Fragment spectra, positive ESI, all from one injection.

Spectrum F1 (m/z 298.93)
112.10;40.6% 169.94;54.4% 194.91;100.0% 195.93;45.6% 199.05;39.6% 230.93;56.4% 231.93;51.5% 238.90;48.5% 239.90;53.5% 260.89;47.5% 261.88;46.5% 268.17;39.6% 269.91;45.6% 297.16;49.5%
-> Likely inorganic or metal-containing ion. tR 1.8 min.

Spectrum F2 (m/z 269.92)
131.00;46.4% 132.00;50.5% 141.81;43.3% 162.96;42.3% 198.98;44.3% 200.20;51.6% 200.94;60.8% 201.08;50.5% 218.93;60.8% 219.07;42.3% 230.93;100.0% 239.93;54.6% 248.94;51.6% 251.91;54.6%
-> Likely inorganic or metal-containing ion. tR 2.0 min.

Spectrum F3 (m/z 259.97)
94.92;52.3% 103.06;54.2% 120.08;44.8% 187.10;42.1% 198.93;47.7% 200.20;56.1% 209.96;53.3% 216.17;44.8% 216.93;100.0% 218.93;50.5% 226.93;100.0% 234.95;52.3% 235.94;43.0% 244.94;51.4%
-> Likely inorganic or metal-containing ion. tR 3.0 min.

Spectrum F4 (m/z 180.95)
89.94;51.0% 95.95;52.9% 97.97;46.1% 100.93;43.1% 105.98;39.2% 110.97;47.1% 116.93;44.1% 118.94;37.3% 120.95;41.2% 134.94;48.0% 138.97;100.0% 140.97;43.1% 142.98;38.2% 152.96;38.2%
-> Likely inorganic or metal-containing ion. tR 3.2 min.

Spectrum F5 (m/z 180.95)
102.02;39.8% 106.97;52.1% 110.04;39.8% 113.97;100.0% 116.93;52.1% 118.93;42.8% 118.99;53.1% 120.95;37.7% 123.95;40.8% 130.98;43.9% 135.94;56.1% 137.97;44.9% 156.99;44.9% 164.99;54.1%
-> Likely inorganic or metal-containing ion. tR 4.0 min.

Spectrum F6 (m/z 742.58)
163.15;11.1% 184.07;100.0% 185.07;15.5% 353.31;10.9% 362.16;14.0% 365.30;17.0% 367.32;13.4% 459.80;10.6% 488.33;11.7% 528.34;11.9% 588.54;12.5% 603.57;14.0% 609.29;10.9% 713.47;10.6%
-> Best ion formula, uncertain: C42H81NO7P+. This scan alone may not settle the call. tR 8.8 min.

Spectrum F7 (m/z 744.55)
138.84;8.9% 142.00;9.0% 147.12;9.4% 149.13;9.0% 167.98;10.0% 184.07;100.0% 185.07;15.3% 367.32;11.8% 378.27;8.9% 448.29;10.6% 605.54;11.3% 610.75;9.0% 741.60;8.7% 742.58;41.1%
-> Best ion formula, uncertain: C41H79NO8P+. tR 9.5 min.

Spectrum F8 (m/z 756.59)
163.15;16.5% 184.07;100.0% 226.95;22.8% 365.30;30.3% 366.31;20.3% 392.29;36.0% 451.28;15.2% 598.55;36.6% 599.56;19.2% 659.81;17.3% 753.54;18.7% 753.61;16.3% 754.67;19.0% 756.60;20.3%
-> Best ion formula, uncertain: C43H83NO7P+. tR 9.6 min.

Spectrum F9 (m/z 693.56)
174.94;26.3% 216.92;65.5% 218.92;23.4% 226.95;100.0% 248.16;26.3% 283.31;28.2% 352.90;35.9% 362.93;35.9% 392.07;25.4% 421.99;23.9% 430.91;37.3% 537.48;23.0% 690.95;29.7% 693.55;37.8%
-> Likely inorganic or metal-containing ion. tR 12.6 min.

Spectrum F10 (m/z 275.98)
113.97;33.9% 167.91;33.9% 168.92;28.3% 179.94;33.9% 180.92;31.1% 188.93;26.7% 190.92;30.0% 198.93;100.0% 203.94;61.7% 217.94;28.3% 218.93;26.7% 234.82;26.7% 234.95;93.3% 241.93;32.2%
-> Likely inorganic or metal-containing ion. tR 13.5 min.

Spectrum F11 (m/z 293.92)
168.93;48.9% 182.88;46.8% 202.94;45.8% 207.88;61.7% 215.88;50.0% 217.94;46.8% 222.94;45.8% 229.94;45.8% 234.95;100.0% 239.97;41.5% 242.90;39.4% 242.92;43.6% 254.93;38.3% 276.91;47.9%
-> Likely inorganic or metal-containing ion. tR 13.6 min.

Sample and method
Species named by the depositors: Bryozoan and Tunicates
MS platform: maXis
Study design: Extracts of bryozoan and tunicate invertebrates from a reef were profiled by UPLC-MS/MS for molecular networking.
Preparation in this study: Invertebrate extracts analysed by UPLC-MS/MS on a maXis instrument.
Method: UPLC-MS/MS, maXis
Material: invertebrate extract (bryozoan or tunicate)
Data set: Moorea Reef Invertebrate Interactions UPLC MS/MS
Keywords: SILAC, Yeast
